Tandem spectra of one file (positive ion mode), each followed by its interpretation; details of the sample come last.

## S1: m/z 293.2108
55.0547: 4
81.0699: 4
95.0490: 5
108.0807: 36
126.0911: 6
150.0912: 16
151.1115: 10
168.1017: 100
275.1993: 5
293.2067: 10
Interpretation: The ion is C18H29O3+. Some main peaks are unassigned, so the spectrum may be mixed. Eluted at 4.0 min.

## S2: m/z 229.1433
95.0854: 37 C7H11+ (C5H10O4 lost)
105.0696: 27 C8H9+ (C4H12O4 lost)
119.0852: 26 C9H11+ (C3H10O4 lost)
121.1010: 35
133.1009: 56 C10H13+ (C2H8O4 lost)
147.1167: 100 C11H15+ (CH6O4 lost)
157.0646: 74
173.1319: 26
185.0592: 71
201.1268: 26
Interpretation: C12H21O4+; most likely C12H20O4 as [M+H]+. No structure assigned. Eluted at 4.1 min.

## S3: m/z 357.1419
281.1258: 43 C15H18N2NaO2+ (C2H4O3 lost)
325.1157: 100 C16H18N2NaO4+ (CH4O lost)
357.1428: 30 C17H22N2NaO5+ (precursor)
Interpretation: C17H22N2NaO5+; most likely C17H22N2O5 as [M+Na]+. No structure assigned. Likely class: Carboxylic acids and derivatives. Eluted at 3.6 min.

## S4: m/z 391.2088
85.0648: 7 C5H9O+
107.0854: 7 C8H11+
149.0236: 10 C8H5O3+
155.0852: 13 C12H11+
157.1010: 21 C12H13+
207.0989: 10 C10H16NaO3+ (C10H16O3 lost)
249.1638: 59 C19H21+ (CH11NaO6 lost)
355.1874: 15
373.1992: 16 C20H30NaO5+ (H2O lost)
391.2098: 100 C20H32NaO6+ (precursor)
Interpretation: C20H32NaO6+; most likely C20H32O6 as [M+Na]+. No structure assigned. Eluted at 4.1 min.

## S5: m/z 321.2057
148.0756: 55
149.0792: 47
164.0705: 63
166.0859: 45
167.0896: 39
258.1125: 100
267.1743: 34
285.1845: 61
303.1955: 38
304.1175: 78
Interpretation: C19H29O4+; most likely C19H28O4 as [M+H]+. No structure assigned. Eluted at 3.6 min.

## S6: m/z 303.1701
83.0856: 25 C6H11+
108.0806: 27 C7H10N+ (C10H13NO3 lost)
126.0913: 46 C7H12NO+ (C10H11NO2 lost)
136.0755: 30 C8H10NO+ (C9H13NO2 lost)
150.0913: 100 C9H12NO+ (C8H11NO2 lost)
178.0858: 45 C10H12NO2+ (C7H11NO lost)
180.1017: 39 C10H14NO2+ (C7H9NO lost)
229.1336: 20 C14H17N2O+ (C3H6O2 lost)
257.1283: 90 C15H17N2O2+ (C2H6O lost)
285.1227: 39
Interpretation: C17H23N2O3+; most likely C17H22N2O3 as [M+H]+. No structure assigned. This scan alone may not settle the call. Eluted at 3.7 min.

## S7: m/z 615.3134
148.0732: 27 C7H11NNaO+
190.0836: 31 C9H13NNaO2+
202.0835: 100 C10H13NNaO2+
313.1519: 29 C16H22N2NaO3+
315.1678: 17 C16H24N2NaO3+
325.1518: 28 C17H22N2NaO3+
365.1470: 15 C19H22N2NaO4+
366.1550: 25 C19H23N2NaO4+•
490.2304: 24 C26H33N3NaO5+ (C7H11NO lost)
615.3143: 44 C33H44N4NaO6+ (precursor)
Interpretation: [M+Na]+ of C33H44N4O6; best candidate, uncertain: Urobilinogen, CCC1=C(C)C(Cc2[nH]c(Cc3[nH]c(CC4NC(=O)C(C)=C4CC)c(C)c3CCC(=O)O)c(CCC(=O)O)c2C)NC1=O. Likely class: Tetrapyrroles and derivatives. Eluted at 3.8 min.
Candidates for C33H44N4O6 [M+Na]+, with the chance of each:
  Urobilinogen, CCC1=C(C)C(Cc2[nH]c(Cc3[nH]c(CC4NC(=O)C(C)=C4CC)c(C)c3CCC(=O)O)c(CCC(=O)O)c2C)NC1=O 67%
  CCC1=C(C)C(Cc2[nH]c(Cc3[nH]c(CC4NC(=O)C(CC)=C4C)c(C)c3CCC(=O)O)c(CCC(=O)O)c2C)NC1=O 8%
  none of these 25%

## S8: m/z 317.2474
107.0853: 33 C8H11+
123.0439: 39 C7H7O2+ (C14H26 lost)
133.1009: 34 C10H13+ (C11H20O2 lost)
147.1170: 31 C11H15+ (C10H18O2 lost)
159.1168: 36 C12H15+ (C9H18O2 lost)
161.1324: 77 C12H17+ (C9H16O2 lost)
255.2102: 53 C19H27+ (C2H6O2 lost)
281.2260: 68 C21H29+ (2 H2O lost)
299.2356: 57
317.2471: 100 C21H33O2+ (precursor)
Interpretation: C21H33O2+; most likely C21H32O2 as [M+H]+. No structure assigned. Likely class: Steroids and steroid derivatives. Eluted at 4.0 min.
Candidates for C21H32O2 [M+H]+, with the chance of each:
  5beta-pregnan-3,20-dione, CC(=O)C1CCC2C3CCC4CC(=O)CCC4(C)C3CCC12C 21%
  CC1OCC23CCC4C(CC=C5CC(O)CCC54C)C2CCC13 4%
  CC(=O)C1CCC2C3CC=C4CC(O)CC(C)C4C3CCC12C 3%
  CC(=O)C1CCC2(C)C(CCC3C4CCC(=O)C4(C)CCC32)C1 3%
  none of these 69%

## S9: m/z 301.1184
95.0856: 9 C7H11+
148.0755: 91 C9H10NO+ (C7H7NO3 lost)
198.1845: 11
227.1175: 15 C14H15N2O+ (C2H2O3 lost)
241.0980: 45 C14H13N2O2+ (C2H4O2 lost)
255.1127: 100 C15H15N2O2+ (CH2O2 lost)
255.2108: 14
273.1598: 22
283.1079: 38 C16H15N2O3+ (H2O lost)
301.1188: 11 C16H17N2O4+ (precursor)
Interpretation: Best ion formula, uncertain: C16H17N2O4+. Eluted at 3.7 min.

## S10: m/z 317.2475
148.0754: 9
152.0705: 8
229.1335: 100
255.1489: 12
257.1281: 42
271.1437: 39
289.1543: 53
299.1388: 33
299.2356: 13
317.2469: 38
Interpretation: The ion is C21H33O2+. This scan alone may not settle the call. Some main peaks are unassigned, so the spectrum may be mixed. Eluted at 3.7 min.

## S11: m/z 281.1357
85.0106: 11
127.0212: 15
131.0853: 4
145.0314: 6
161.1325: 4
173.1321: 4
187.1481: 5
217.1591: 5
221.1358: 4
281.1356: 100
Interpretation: The ion is C13H22NaO5+. Another ion of the same compound would help confirm this. Eluted at 4.2 min.

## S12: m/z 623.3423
140.1069: 8 C8H14NO+
299.1388: 78 C17H19N2O3+
359.1602: 10 C19H23N2O5+
373.1755: 72 C20H25N2O5+
374.1791: 7
466.2332: 100 C26H32N3O5+ (C8H15NO2 lost)
467.2390: 8
498.2584: 11 C27H36N3O6+ (C7H11NO lost)
499.2669: 23 C27H37N3O6+•
591.3173: 19 C33H43N4O6+ (CH4O lost)
Interpretation: C34H47N4O7+; most likely C34H46N4O7 as [M+H]+. No structure assigned. Eluted at 3.8 min.

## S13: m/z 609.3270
124.0758: 13 C7H10NO+
180.1017: 100 C10H14NO2+
287.1392: 12 C16H19N2O3+
301.1544: 64 C17H21N2O3+
303.1701: 62 C17H23N2O3+
317.1488: 16 C17H21N2O4+
358.1845: 11 C15H26N4O6+•
359.1939: 16 C17H29NO7+•
360.1967: 10
484.2389: 9
Interpretation: C33H45N4O7+; most likely C33H44N4O7 as [M+H]+. No structure assigned. Likely class: Tetrapyrroles and derivatives. Eluted at 4.2 min.
Candidates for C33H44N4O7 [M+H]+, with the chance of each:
  CCC1=C(C)C(Cc2[nH]c(Cc3[nH]c(CC4NC(=O)C(C)=C4CCO)c(C)c3CCC(=O)O)c(CCC(=O)O)c2C)NC1=O 30%
  CC=C1C(=O)NC(Cc2[nH]c(Cc3[nH]c(=CC4NC(=O)C(C)C4CC)c(=CO)c3CCC(=O)O)c(CCC(=O)O)c2C)C1C 4%
  CCC1C(=O)NC(Cc2[nH]c(Cc3[nH]c(C=C4NC(=O)C(C)C4CC)c(C)c3CCC(=O)O)c(CCC(=O)O)c2C)C1=CO 4%
  none of these 62%

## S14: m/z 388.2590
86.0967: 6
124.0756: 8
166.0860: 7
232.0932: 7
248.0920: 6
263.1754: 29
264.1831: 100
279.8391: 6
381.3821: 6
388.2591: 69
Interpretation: Ranked ion formulas (unconfirmed): C22H34N3O3+ (56% of fragment height). The first would be C22H33N3O3 as [M+H]+. Under C22H34N3O3+: peaks explained: 263.1754 C15H23N2O2+, 166.0860 C9H12NO2+, 124.0756 C7H10NO+, 86.0967 C5H12N+. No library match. Eluted at 3.8 min.

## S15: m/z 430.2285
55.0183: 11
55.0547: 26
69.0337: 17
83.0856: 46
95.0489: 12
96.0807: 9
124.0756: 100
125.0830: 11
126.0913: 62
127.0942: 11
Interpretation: Ranked ion formulas (unconfirmed): C17H36NO11+ (79% of fragment height). Under C17H36NO11+: fragment formulas: 95.0489 C6H7O+, 83.0856 C6H11+, 69.0337 C4H5O+, 55.0547 C4H7+, 55.0183 C3H3O+. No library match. Eluted at 3.9 min.

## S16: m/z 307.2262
69.0702: 23 C5H9+
81.0700: 24 C6H9+
95.0855: 15 C7H11+
105.0697: 16 C8H9+
107.0854: 16 C8H11+
133.1011: 15 C10H13+ (C9H18O3 lost)
161.0596: 17 C10H9O2+ (C9H22O lost)
164.0706: 31
275.2002: 26 C18H27O2+ (CH4O lost)
307.2247: 100 C19H31O3+ (precursor)
Interpretation: The ion is C19H31O3+. Eluted at 4.0 min.
Candidates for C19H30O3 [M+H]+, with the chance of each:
  CCC=CCC1C(=O)C=CC1CCCCCCCC(=O)OC 10%
  none of these 90%

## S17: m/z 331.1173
105.0698: 10 C8H9+
137.0232: 100 C7H5O3+ (C11H14O3 lost)
172.1201: 13
190.1310: 9
218.1255: 14
221.0808: 65 C12H13O4+ (C6H6O2 lost)
236.1359: 10
313.2153: 14
314.1501: 8
331.1172: 10 C18H19O6+ (precursor)
Interpretation: C18H19O6+; most likely C18H18O6 as [M+H]+. No structure assigned. Eluted at 3.7 min.
Candidates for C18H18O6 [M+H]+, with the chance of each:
  1,6-bis(2,4-dihydroxyphenyl)hexane-1,6-dione, O=C(CCCCC(=O)c1ccc(O)cc1O)c1ccc(O)cc1O 16%
  COc1cc(C=CC(=O)c2ccc(O)cc2O)cc(OC)c1OC 6%
  none of these 78%

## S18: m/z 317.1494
212.1070: 6 C14H14NO+ (C3H7NO3 lost)
215.0815: 3
229.0983: 4
229.1334: 14 C14H17N2O+ (C3H4O3 lost)
240.1018: 4 C15H14NO2+ (C2H7NO2 lost)
243.1126: 20 C14H15N2O2+ (C3H6O2 lost)
257.1282: 85 C15H17N2O2+ (C2H4O2 lost)
285.1231: 100 C16H17N2O3+ (CH4O lost)
317.1490: 8 C17H21N2O4+ (precursor)
Interpretation: C17H21N2O4+; most likely C17H20N2O4 as [M+H]+. No structure assigned. Eluted at 4.1 min.

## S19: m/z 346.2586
60.0448: 100 C2H6NO+
99.0803: 6 C6H11O+
142.1224: 11 C8H16NO+
155.1062: 6 C9H15O2+ (C9H21NO3 lost)
160.1331: 8 C8H18NO2+ (C10H18O3 lost)
173.1170: 15 C9H17O3+ (C9H19NO2 lost)
196.1333: 7
211.1330: 7
232.1541: 7 C11H22NO4+ (C7H14O lost)
346.2586: 18 C18H36NO5+ (precursor)
Interpretation: Best ion formula, uncertain: C18H36NO5+. This scan alone may not settle the call. Eluted at 3.8 min.

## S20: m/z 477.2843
95.0856: 5 C7H11+
99.0439: 8 C5H7O2+
127.0386: 6 C6H7O3+
145.1012: 6 C11H13+
157.1010: 9 C12H13+
249.1635: 100 C19H21+
267.1737: 28 C19H23O+
285.1846: 61 C19H25O2+ (C8H16O5 lost)
303.1953: 42 C19H27O3+ (C8H14O4 lost)
477.2821: 14 C27H41O7+ (precursor)
Interpretation: C27H41O7+; most likely C27H40O7 as [M+H]+. No structure assigned. Likely class: Steroids and steroid derivatives. Eluted at 4.1 min.

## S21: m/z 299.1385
81.0699: 24 C6H9+
95.0854: 31 C7H11+
159.1166: 25 C12H15+ (C5H4N2O3 lost)
173.1321: 25 C13H17+ (C4H2N2O3 lost)
199.1479: 20 C15H19+ (C2N2O3 lost)
229.1336: 49 C14H17N2O+ (C3H2O2 lost)
257.1283: 44 C15H17N2O2+ (C2H2O lost)
271.1428: 26
281.2261: 100
299.1388: 24 C17H19N2O3+ (precursor)
Interpretation: The ion is C17H19N2O3+. Another ion of the same compound would help confirm this. Eluted at 3.8 min.

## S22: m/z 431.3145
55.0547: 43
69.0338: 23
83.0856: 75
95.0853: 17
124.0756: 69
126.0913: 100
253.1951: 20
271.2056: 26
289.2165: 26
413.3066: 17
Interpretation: By mass alone: 126.0913 C7H12NO+, 124.0756 C7H10NO+, 95.0853 C7H11+, 83.0856 C6H11+, 69.0338 C4H5O+. No confident formula. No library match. Eluted at 3.9 min.

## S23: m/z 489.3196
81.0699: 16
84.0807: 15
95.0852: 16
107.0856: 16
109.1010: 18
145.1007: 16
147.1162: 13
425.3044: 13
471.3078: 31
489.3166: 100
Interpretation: Mass differences fit CH2O2 + H2O to 425.3044. By mass alone: 147.1162 C11H15+, 145.1007 C11H13+, 109.1010 C8H13+, 107.0856 C8H11+, 95.0852 C7H11+, 84.0807 C5H10N+, 81.0699 C6H9+. Often a marker: 84.0807 (lysine or pipecolate immonium); isomers are possible. Ranked ion formulas (unconfirmed): C28H42N4NaO2+ (96% of fragment height). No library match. Eluted at 4.0 min.

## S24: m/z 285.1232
211.1482: 6
212.1068: 6 C14H14NO+ (C2H3NO2 lost)
215.0814: 9 C12H11N2O2+ (C4H6O lost)
228.0887: 6 C13H12N2O2+•
229.0981: 6
239.1790: 6
243.1126: 42 C14H15N2O2+ (C2H2O lost)
257.1282: 38 C15H17N2O2+ (CO lost)
267.1739: 8
285.1231: 100 C16H17N2O3+ (precursor)
Interpretation: Best ion formula, uncertain: C16H17N2O3+. The call may need more than this one scan. Eluted at 3.6 min.

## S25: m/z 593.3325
271.1437: 3
285.1595: 8 C17H21N2O2+
300.1823: 4
343.1648: 40 C19H23N2O4+
344.1726: 100 C19H24N2O4+•
345.1740: 4
468.2481: 12 C26H34N3O5+ (C7H11NO lost)
469.2565: 6
593.3317: 18 C33H45N4O6+ (precursor)
Interpretation: C33H45N4O6+; most likely C33H44N4O6 as [M+H]+. No structure assigned. Likely class: Tetrapyrroles and derivatives. Eluted at 4.1 min.
Candidates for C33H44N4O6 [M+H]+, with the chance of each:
  CCC1=C(C)C(Cc2[nH]c(C=C3N=C(CC4NC(=O)C(C)C4CC)C(C)=C3CCC(=O)O)c(CCC(=O)O)c2C)NC1=O (in silico) 16%
  none of these 84%

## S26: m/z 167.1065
71.0130: 42 C3H3O2+ (C7H12 lost)
79.0542: 17 C6H7+ (C4H8O2 lost)
84.9597: 51
93.0698: 25 C7H9+ (C3H6O2 lost)
107.0680: 23
107.0851: 19 C8H11+ (C2H4O2 lost)
121.1010: 34
131.0857: 17 C10H11+ (2 H2O lost)
149.0959: 22 C10H13O+ (H2O lost)
167.1064: 100 C10H15O2+ (precursor)
Interpretation: C10H15O2+; most likely C10H14O2 as [M+H]+. No structure assigned. Eluted at 3.8 min.
Candidates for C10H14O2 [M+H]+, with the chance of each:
  1-oxaspiro[5.5]undec-2-en-4-one, O=C1C=COC2(CCCCC2)C1 40%
  1-oxaspiro[4.6]undec-2-en-4-one, O=C1C=COC12CCCCCC2 5%
  4-methyl-6-oxaspiro[4.5]dec-7-en-9-one, CC1CCCC12CC(=O)C=CO2 4%
  3-methyl-6-oxaspiro[4.5]dec-7-en-9-one, CC1CCC2(CC(=O)C=CO2)C1 4%
  2-oxaspiro[5.5]undec-3-en-5-one, O=C1C=COCC12CCCCC2 3%
  none of these 44%

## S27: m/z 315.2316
81.0699: 25 C6H9+
145.1008: 20 C11H13+ (C10H18O2 lost)
148.0730: 20
159.1166: 21 C12H15+ (C9H16O2 lost)
240.0890: 85
255.1125: 79
279.2098: 26 C21H27+ (2 H2O lost)
297.1223: 46
297.2202: 89 C21H29O+ (H2O lost)
315.2284: 100 C21H31O2+ (precursor)
Interpretation: C21H31O2+; most likely C21H30O2 as [M+H]+. No structure assigned. Likely class: Steroids and steroid derivatives. Eluted at 4.0 min.
Candidates, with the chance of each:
  16-Dehydropregnenolone, CC(=O)C1=CCC2C3CC=C4CC(O)CCC4(C)C3CCC12C as [M+H]+ 27%
  17alpha-hydroxypregnenolone, CC(=O)C1(O)CCC2C3CC=C4CC(O)CCC4(C)C3CCC21C as [M+H-H2O]+ 16%
  CC(=O)C1CCC2C3CC4OC45CC(O)CCC5(C)C3CCC12C as [M+H-H2O]+ 7%
  none of these 50%

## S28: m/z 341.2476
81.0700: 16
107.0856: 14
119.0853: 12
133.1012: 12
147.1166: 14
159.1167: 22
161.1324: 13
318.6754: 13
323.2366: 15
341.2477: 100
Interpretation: Mass differences fit H2O to 323.2366. By mass alone: 161.1324 C12H17+, 159.1167 C12H15+, 147.1166 C11H15+, 133.1012 C10H13+, 119.0853 C9H11+, 107.0856 C8H11+, 81.0700 C6H9+. No confident formula. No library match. Eluted at 4.2 min.

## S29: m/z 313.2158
81.0700: 13 C6H9+
95.0854: 10 C7H11+
121.1008: 15
133.1011: 10 C10H13+ (C11H16O2 lost)
145.1010: 14 C11H13+ (C10H16O2 lost)
157.1012: 12 C12H13+ (C9H16O2 lost)
159.1167: 10 C12H15+ (C9H14O2 lost)
267.1735: 11 C19H23O+ (C2H6O lost)
295.2043: 34
313.2161: 100 C21H29O2+ (precursor)
Interpretation: The ion is C21H29O2+. Eluted at 3.6 min.

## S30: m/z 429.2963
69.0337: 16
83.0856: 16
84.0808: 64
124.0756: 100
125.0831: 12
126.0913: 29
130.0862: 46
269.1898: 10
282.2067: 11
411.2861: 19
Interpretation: Mass differences fit H2O to 411.2861. Ranked ion formulas (unconfirmed): C22H41N2O6+ (96% of fragment height). The first would be C22H40N2O6 as [M+H]+. Under C22H41N2O6+: fragments: 411.2861 C22H39N2O5+, 282.2067 C16H28NO3+, 269.1898 C19H25O+, 130.0862 C6H12NO2+, 126.0913 C7H12NO+, 124.0756 C7H10NO+, 84.0808 C5H10N+, 83.0856 C6H11+, 69.0337 C4H5O+. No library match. Eluted at 3.9 min.

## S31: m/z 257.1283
112.0756: 10 C6H10NO+ (C9H7NO lost)
140.0709: 7 C7H10NO2+ (C8H7N lost)
159.1168: 9 C12H15+ (C3H2N2O2 lost)
175.1480: 7
183.1166: 6 C14H15+ (CH2N2O2 lost)
199.1484: 14
211.1477: 11
229.1336: 62 C14H17N2O+ (CO lost)
239.1794: 19
257.1285: 100 C15H17N2O2+ (precursor)
Interpretation: Best ion formula, uncertain: C15H17N2O2+. Eluted at 3.6 min.

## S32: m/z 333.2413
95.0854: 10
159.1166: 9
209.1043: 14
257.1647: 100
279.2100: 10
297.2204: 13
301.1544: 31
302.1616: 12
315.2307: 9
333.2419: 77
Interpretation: Best ion formula, uncertain: C21H33O3+. This scan alone may not settle the call. Eluted at 3.9 min.

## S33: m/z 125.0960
55.0547: 60 C4H7+ (C4H6O lost)
69.0702: 19 C5H9+ (C3H4O lost)
79.0543: 23 C6H7+ (C2H6O lost)
81.0700: 35 C6H9+ (C2H4O lost)
83.0492: 14 C5H7O+ (C3H6 lost)
84.9597: 62
97.1011: 27 C7H13+ (CO lost)
102.9703: 12
107.0854: 21 C8H11+ (H2O lost)
125.0961: 100 C8H13O+ (precursor)
Interpretation: C8H13O+; most likely C8H12O as [M+H]+. No structure assigned. Eluted at 4.2 min.

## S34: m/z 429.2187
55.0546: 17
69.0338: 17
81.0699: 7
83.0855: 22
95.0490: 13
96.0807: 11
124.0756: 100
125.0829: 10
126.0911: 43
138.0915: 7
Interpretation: By mass alone: 138.0915 C8H12NO+, 126.0911 C7H12NO+, 124.0756 C7H10NO+, 96.0807 C6H10N+, 95.0490 C6H7O+, 83.0855 C6H11+, 81.0699 C6H9+, 69.0338 C4H5O+, 55.0546 C4H7+. No confident formula. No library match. Eluted at 3.9 min.

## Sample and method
Source given for the study: environmental samples
MS platform: Q Exactive
Preparation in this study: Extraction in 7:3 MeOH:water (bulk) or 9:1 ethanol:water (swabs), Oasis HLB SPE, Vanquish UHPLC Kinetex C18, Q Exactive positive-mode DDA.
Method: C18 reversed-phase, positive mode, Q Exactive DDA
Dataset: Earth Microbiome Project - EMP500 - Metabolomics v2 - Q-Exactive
